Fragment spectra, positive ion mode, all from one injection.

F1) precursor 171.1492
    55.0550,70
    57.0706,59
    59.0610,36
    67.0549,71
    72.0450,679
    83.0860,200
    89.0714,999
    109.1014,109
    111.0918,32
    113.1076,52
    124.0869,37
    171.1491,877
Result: Small ions: 113.1076 C6H13N2+, 109.1014 C8H13+, 89.0714 C3H9N2O+, 83.0860 C6H11+, 72.0450 C3H6NO+. It comes off at 494 s.

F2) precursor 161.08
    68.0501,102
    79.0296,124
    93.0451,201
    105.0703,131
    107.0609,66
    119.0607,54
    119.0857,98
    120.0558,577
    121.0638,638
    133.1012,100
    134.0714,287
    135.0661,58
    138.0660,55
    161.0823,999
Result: Small ions: 107.0609 C6H7N2+, 93.0451 C5H5N2+, 79.0296 C4H3N2+. It comes off at 495 s.

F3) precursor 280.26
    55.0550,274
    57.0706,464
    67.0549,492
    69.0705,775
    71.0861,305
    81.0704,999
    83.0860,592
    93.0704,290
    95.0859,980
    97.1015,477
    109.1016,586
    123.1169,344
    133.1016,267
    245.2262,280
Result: Small ions: 71.0861 C5H11+. It comes off at 495 s.

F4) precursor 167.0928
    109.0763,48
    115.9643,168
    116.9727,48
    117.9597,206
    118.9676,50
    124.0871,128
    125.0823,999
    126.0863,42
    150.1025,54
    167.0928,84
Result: Small ions: 125.0823 C5H9N4+, 124.0871 C6H10N3+. It comes off at 495 s.

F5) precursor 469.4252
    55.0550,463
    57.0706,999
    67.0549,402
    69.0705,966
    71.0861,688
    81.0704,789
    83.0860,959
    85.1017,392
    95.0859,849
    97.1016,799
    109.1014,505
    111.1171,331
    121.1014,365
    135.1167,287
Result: Small ions: 109.1014 C8H13+, 97.1016 C7H13+, 95.0859 C7H11+, 83.0860 C6H11+, 81.0704 C6H9+. It comes off at 495 s.

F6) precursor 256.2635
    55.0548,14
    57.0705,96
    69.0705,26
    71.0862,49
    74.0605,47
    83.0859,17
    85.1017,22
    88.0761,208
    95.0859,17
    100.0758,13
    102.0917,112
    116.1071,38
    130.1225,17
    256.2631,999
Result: Small ions: 116.1071 C6H14NO+, 102.0917 C5H12NO+, 88.0761 C4H10NO+, 85.1017 C6H13+, 74.0605 C3H8NO+. It comes off at 495 s.

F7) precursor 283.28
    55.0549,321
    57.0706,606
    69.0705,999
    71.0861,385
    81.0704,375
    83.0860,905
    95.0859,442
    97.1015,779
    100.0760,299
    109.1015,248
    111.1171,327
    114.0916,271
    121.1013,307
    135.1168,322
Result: Small ions: 83.0860 C6H11+, 81.0704 C6H9+, 71.0861 C5H11+, 69.0705 C5H9+. It comes off at 497 s.

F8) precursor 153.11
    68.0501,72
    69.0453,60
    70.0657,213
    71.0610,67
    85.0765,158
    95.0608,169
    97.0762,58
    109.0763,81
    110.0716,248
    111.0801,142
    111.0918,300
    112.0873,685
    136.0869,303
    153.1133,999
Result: Small ions: 85.0765 C4H9N2+, 71.0610 C3H7N2+, 70.0657 C4H8N+. Commonly read as 70.0657 (proline immonium), though other structures fit. It comes off at 497 s.

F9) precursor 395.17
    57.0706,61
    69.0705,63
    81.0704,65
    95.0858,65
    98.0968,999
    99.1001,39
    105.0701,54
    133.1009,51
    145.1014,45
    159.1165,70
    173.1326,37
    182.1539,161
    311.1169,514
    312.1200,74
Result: Small ions: 105.0701 C8H9+, 98.0968 C6H12N+, 95.0858 C7H11+, 81.0704 C6H9+. It comes off at 497 s.

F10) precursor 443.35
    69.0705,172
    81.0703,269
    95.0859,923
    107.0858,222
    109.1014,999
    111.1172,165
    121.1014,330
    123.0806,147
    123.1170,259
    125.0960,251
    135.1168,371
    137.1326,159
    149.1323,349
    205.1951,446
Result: Small ions: 149.1323 C11H17+, 135.1168 C10H15+, 121.1014 C9H13+, 109.1014 C8H13+, 95.0859 C7H11+. It comes off at 498 s.

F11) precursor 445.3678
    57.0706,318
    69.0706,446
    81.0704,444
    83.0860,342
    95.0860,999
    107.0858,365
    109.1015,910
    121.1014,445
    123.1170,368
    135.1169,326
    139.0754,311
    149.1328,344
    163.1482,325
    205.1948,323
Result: Small ions: 123.1170 C9H15+, 121.1014 C9H13+, 109.1015 C8H13+, 95.0860 C7H11+, 81.0704 C6H9+. It comes off at 499 s.

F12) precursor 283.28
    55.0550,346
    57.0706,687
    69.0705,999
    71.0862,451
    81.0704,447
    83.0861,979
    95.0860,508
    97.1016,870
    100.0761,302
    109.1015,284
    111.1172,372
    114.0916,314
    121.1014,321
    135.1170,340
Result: Small ions: 83.0861 C6H11+, 81.0704 C6H9+. It comes off at 501 s.

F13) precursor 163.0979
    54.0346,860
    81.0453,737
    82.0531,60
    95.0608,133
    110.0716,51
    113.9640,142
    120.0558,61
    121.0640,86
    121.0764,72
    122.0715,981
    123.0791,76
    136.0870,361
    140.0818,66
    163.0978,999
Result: Small ions: 136.0870 C7H10N3+, 122.0715 C6H8N3+, 121.0764 C7H9N2+, 95.0608 C5H7N2+, 81.0453 C4H5N2+. It comes off at 501 s.

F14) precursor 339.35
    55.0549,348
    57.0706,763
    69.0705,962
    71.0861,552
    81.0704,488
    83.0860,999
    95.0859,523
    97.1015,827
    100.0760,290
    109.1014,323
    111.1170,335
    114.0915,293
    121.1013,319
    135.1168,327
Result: Small ions: 97.1015 C7H13+, 95.0859 C7H11+, 83.0860 C6H11+, 71.0861 C5H11+, 69.0705 C5H9+. It comes off at 503 s.

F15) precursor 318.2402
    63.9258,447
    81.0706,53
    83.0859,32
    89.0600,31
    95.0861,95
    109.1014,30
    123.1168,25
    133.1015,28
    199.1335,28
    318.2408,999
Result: Small ions: 123.1168 C9H15+, 109.1014 C8H13+, 95.0861 C7H11+, 89.0600 C4H9O2+, 83.0859 C6H11+. It comes off at 504 s.

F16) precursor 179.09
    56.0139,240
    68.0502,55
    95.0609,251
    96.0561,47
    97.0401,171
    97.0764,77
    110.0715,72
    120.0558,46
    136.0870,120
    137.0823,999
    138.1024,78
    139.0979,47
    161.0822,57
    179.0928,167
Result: Small ions: 137.0823 C6H9N4+, 110.0715 C5H8N3+, 97.0764 C5H9N2+, 97.0401 C4H5N2O+, 95.0609 C5H7N2+. It comes off at 504 s.

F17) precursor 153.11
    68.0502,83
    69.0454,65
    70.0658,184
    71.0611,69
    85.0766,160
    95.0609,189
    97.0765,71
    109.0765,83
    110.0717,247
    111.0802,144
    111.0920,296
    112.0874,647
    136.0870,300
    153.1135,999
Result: Small ions: 85.0766 C4H9N2+. It comes off at 504 s.

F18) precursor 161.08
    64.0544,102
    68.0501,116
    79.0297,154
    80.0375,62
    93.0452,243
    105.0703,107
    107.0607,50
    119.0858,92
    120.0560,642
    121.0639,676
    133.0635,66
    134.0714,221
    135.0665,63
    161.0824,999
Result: Small ions: 107.0607 C6H7N2+, 93.0452 C5H5N2+, 79.0297 C4H3N2+. It comes off at 504 s.

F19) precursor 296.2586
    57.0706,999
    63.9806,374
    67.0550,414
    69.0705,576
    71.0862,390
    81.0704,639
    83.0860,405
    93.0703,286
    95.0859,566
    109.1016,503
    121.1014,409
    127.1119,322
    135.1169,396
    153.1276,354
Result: Small ions: 121.1014 C9H13+, 109.1016 C8H13+, 95.0859 C7H11+, 83.0860 C6H11+, 81.0704 C6H9+. It comes off at 505 s.

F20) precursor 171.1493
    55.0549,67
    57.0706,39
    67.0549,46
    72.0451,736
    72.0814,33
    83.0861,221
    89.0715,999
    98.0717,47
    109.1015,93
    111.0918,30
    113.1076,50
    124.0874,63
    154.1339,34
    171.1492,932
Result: Small ions: 109.1015 C8H13+, 89.0715 C3H9N2O+, 83.0861 C6H11+. It comes off at 505 s.

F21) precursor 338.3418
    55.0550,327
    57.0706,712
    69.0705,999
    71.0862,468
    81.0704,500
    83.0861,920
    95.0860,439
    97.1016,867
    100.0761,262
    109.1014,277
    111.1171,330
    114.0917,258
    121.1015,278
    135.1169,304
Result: Small ions: 111.1171 C8H15+, 97.1016 C7H13+, 95.0860 C7H11+, 83.0861 C6H11+, 81.0704 C6H9+. It comes off at 506 s.

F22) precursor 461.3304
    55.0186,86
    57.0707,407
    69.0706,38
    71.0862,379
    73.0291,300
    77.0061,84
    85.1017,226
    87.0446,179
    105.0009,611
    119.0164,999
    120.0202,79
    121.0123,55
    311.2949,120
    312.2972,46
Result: Small ions: 87.0446 C4H7O2+, 85.1017 C6H13+. It comes off at 507 s.

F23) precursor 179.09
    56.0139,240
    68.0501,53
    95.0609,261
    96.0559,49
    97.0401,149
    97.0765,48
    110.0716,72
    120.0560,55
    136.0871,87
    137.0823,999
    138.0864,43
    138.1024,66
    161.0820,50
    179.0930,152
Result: Small ions: 137.0823 C6H9N4+, 110.0716 C5H8N3+, 97.0401 C4H5N2O+, 95.0609 C5H7N2+. It comes off at 507 s.

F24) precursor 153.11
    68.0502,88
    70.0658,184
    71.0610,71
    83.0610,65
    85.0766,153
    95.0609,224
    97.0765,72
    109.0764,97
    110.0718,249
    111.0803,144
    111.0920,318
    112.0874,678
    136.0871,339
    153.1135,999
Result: Small ions: 85.0766 C4H9N2+. It comes off at 508 s.

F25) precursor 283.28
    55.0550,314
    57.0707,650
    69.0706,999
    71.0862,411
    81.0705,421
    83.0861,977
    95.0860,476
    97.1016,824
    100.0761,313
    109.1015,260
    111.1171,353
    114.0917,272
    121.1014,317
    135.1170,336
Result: Small ions: 83.0861 C6H11+, 81.0705 C6H9+. It comes off at 508 s.

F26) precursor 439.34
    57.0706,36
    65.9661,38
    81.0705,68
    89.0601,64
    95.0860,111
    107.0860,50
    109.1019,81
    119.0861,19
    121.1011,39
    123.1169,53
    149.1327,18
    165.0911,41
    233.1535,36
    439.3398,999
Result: Small ions: 123.1169 C9H15+, 121.1011 C9H13+, 107.0860 C8H11+, 95.0860 C7H11+, 89.0601 C4H9O2+. Commonly read as 89.0601 (polyethylene glycol unit), though other structures fit. It comes off at 508 s.

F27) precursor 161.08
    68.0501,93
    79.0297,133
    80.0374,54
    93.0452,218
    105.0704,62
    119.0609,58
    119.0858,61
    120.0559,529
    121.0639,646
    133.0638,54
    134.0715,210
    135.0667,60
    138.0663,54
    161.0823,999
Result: Small ions: 93.0452 C5H5N2+, 79.0297 C4H3N2+. It comes off at 508 s.

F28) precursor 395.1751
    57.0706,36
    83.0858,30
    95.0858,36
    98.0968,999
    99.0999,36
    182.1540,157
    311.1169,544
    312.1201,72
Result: Small ions: 98.0968 C6H12N+. It comes off at 511 s.

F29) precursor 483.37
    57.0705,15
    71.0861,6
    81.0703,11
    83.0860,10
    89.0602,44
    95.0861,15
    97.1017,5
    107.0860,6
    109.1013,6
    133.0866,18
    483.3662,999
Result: Small ions: 133.0866 C6H13O3+, 95.0861 C7H11+, 89.0602 C4H9O2+, 83.0860 C6H11+, 81.0703 C6H9+. Commonly read as 133.0866 (polyethylene glycol unit), 89.0602 (polyethylene glycol unit), though other structures fit. It comes off at 511 s.

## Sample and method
Species: Euphorbiaceae
Mass spectrometer: Q-Exactive Plus
Preparation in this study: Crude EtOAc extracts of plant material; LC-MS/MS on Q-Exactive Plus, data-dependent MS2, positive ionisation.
Method: Q-Exactive Plus, ddMS2, positive mode
Extract: ethyl acetate
Setting: New Caledonia
Material: plant crude extract
Dataset: New Caledonian Euphorbiaceae part2
